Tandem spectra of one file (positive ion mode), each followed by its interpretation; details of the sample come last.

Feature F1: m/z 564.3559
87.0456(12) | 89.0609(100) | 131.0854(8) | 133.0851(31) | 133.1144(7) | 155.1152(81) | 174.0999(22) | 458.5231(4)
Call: Fragment formulas: 133.0851 C6H13O3+, 89.0609 C4H9O2+, 87.0456 C4H7O2+. [M+NH4]+ of C24H50O13, probably dodecaethylene glycol, OCCOCCOCCOCCOCCOCCOCCOCCOCCOCCOCCOCCO. Class: Organooxygen compounds. tR 12.5 min.
Candidates for C24H50O13 [M+NH4]+, with the chance of each: dodecaethylene glycol, OCCOCCOCCOCCOCCOCCOCCOCCOCCOCCOCCOCCO: 0.75; other: 0.25

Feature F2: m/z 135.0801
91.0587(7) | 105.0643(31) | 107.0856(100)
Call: Likely formula C9H10O ([M+H]+, ion C9H11O+). Class: Benzene and substituted derivatives. tR 12.9 min.
Candidates for C9H10O [M+H]+, with the chance of each: 3,4-Dimethylbenzaldehyde, Cc1ccc(C=O)cc1C: 0.15; 2,4-Dimethylbenzaldehyde, Cc1ccc(C=O)c(C)c1: 0.07; 3,5-Dimethylbenzaldehyde, Cc1cc(C)cc(C=O)c1: 0.04; other: 0.74

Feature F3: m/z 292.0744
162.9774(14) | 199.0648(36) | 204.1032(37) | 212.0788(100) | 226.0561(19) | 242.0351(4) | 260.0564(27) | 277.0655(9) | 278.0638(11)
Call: Ion formula C13H14N3O3S+; adduct and structure open. A better scan would help confirm this. Some main peaks are unassigned, so the spectrum may be mixed. tR 13.3 min.

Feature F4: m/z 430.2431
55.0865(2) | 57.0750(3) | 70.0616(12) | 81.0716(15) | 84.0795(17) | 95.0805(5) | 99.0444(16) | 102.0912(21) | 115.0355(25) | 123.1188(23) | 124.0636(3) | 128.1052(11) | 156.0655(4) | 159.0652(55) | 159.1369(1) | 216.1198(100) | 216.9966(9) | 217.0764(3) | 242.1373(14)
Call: Peaks explained: 159.0652 C7H11O4+, 102.0912 C5H12NO+, 99.0444 C5H7O2+, 84.0795 C5H10N+. Ion formula C21H36NO8+; adduct and structure open. tR 13.6 min.

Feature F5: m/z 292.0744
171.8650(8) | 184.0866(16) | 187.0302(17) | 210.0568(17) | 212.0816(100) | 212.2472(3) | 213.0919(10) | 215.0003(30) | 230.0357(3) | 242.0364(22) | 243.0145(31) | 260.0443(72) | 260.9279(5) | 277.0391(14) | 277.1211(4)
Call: Tentatively Pyrisulfoxin A, COc1cc(-c2ccccn2)nc(C=NO)c1[S+](C)[O-] (C13H13N3O3S, [M+H]+). A better scan would help confirm this. tR 13.7 min.
Candidates for C13H13N3O3S [M+H]+, with the chance of each: Pyrisulfoxin A, COc1cc(-c2ccccn2)nc(C=NO)c1[S+](C)[O-]: 0.59; COSc1c(OC)cc(-c2ccccn2)nc1C=NO: 0.04; other: 0.37

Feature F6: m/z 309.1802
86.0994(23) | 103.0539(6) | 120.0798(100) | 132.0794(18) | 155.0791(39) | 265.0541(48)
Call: Peaks explained: 132.0794 C9H10N+, 120.0798 C8H10N+, 103.0539 C8H7+. [M+H]+ of C16H24N2O4; a weak lead is Bestatin, CC(C)CC(NC(=O)C(O)C(N)Cc1ccccc1)C(=O)O or something close to it. tR 13.8 min.
Candidates for C16H24N2O4 [M+H]+, with the chance of each: Bestatin, CC(C)CC(NC(=O)C(O)C(N)Cc1ccccc1)C(=O)O: 0.47; other: 0.53

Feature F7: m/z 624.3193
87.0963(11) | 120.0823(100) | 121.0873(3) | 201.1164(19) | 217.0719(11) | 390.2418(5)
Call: Formula candidates: C35H46NO9+ (87% of fragment height). tR 14.3 min.

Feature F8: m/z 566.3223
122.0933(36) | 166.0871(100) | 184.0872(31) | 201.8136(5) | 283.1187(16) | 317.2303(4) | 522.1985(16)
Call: Formula candidates: C28H50NNaO7P+ (81% of fragment height). tR 14.5 min.

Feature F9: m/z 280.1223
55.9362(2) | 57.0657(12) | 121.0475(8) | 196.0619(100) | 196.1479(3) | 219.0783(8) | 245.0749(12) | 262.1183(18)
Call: Ion formula C12H18N5OS+; adduct and structure open. A better scan would help confirm this. Some main peaks are unassigned, so the spectrum may be mixed. tR 15.0 min.

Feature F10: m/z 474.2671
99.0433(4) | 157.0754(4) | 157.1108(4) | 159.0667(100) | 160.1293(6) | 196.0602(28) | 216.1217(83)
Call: Formula candidates: C27H40NO4S+ (94% of fragment height). tR 15.0 min.

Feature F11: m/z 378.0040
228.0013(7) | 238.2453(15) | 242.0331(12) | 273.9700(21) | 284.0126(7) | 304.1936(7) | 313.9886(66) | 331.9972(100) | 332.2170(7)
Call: Formula candidates: C14H8N3O8S+ (78% of fragment height). Neutral losses: CH2O2 to 331.9972, CH2O2 + H2O to 313.9886. tR 15.0 min.

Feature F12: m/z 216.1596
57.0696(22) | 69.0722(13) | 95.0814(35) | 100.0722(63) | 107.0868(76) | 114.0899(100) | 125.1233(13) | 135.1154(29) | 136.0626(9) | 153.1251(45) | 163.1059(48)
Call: Main product ions: 135.1154 C10H15+, 114.0899 C6H12NO+, 107.0868 C8H11+, 57.0696 C4H9+. Tentative composition C11H22NO3+. tR 15.1 min.

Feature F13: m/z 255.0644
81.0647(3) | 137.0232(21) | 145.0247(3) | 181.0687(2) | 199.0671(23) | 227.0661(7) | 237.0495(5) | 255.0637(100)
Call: Tentative composition C15H11O4+. tR 15.5 min.

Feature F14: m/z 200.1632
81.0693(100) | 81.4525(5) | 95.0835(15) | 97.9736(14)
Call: Assigned ions: 95.0835 C7H11+, 81.0693 C6H9+. Tentative composition C11H22NO2+. tR 16.1 min.

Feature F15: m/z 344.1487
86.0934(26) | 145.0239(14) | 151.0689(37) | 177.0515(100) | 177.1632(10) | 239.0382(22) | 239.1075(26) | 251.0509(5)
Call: Ion formula C19H22NO5+; adduct and structure open. Some main peaks are unassigned, so the spectrum may be mixed. tR 16.2 min.

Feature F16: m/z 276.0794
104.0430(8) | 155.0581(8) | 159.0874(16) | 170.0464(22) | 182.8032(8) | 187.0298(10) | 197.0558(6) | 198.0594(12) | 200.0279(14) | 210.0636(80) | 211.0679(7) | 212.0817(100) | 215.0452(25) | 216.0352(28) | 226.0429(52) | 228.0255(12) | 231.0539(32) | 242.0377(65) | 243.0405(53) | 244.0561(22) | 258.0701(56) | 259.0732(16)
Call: Fragments: 242.0377 C12H8N3OS+, 212.0817 C12H10N3O+, 210.0636 C12H8N3O+. [M+H]+ of C13H13N3O2S; a weak lead is Collismycin A, COc1cc(-c2ccccn2)nc(C=NO)c1SC or something close to it. Class: Pyridines and derivatives. tR 16.4 min.
Candidates for C13H13N3O2S [M+H]+, with the chance of each: Collismycin A, COc1cc(-c2ccccn2)nc(C=NO)c1SC: 0.36; other: 0.64

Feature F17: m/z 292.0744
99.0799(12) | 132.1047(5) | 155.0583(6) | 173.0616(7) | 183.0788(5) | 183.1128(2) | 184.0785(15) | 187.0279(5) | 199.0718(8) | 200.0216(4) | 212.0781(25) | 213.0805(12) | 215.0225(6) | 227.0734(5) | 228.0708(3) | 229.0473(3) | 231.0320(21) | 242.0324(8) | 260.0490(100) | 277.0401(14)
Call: Tentatively Pyrisulfoxin A, COc1cc(-c2ccccn2)nc(C=NO)c1[S+](C)[O-] (C13H13N3O3S, [M+H]+). A better scan would help confirm this. tR 16.5 min.
Candidates for C13H13N3O3S [M+H]+, with the chance of each: Pyrisulfoxin A, COc1cc(-c2ccccn2)nc(C=NO)c1[S+](C)[O-]: 0.55; COSc1c(OC)cc(-c2ccccn2)nc1C=NO: 0.04; other: 0.41

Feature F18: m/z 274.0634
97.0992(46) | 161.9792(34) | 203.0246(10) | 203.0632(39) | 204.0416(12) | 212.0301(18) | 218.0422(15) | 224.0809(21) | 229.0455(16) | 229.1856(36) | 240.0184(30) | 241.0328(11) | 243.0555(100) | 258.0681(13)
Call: Tentative composition C13H12N3O2S+. A better scan would help confirm this. Some main peaks are unassigned, so the spectrum may be mixed. tR 16.7 min.

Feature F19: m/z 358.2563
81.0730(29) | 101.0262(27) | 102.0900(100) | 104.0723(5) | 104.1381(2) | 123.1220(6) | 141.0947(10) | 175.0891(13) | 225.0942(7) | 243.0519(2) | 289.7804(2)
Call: Tentative composition C19H36NO5+. A better scan would help confirm this. tR 17.0 min.

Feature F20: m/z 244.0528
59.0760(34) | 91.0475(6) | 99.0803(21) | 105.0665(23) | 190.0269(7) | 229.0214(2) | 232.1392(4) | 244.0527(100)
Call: Tentative composition C14H11ClNO+. A better scan would help confirm this. tR 17.3 min.

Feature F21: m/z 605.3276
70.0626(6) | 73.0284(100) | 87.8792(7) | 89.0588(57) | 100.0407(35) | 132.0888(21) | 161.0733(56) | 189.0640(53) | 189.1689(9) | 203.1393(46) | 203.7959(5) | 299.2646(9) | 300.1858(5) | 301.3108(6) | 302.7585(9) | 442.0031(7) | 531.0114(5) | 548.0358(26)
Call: Small ions: 100.0407 C4H6NO2+, 89.0588 C4H9O2+, 73.0284 C3H5O2+. Possible markers: 89.0588 (polyethylene glycol unit). tR 17.4 min.

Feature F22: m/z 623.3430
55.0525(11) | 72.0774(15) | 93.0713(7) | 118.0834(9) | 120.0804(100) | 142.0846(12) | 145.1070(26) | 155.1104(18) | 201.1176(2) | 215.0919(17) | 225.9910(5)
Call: Small ions: 93.0713 C7H9+, 55.0525 C4H7+. tR 17.5 min.

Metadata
Sample origin: Streptomyces sp.
Mass spectrometer: 6530A Q-TOF LC/MS
Latitude and longitude as deposited: 26.59 N, 102.03 W
Title: Mexican Actinobacterial Isolates
Tags: Streptomyces, Nocardia, Natural products
